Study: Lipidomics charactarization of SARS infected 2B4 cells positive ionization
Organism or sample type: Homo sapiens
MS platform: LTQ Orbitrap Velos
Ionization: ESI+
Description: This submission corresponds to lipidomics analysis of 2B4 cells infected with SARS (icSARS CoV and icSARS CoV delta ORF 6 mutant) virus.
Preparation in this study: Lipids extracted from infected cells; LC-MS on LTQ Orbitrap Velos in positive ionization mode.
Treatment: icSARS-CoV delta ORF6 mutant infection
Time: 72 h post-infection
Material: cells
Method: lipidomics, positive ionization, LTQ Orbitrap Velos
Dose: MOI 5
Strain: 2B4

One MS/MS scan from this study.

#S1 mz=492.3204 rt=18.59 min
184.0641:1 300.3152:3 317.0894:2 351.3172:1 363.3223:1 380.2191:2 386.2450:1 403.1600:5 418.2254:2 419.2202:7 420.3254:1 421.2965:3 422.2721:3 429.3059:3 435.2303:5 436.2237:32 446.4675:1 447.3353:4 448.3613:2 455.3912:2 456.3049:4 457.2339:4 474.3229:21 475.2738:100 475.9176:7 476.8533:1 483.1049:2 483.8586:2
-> Best ion formula, uncertain: C28H47NO4P+. This ion alone may not settle the call. Some main peaks are unassigned, so the spectrum may be mixed.
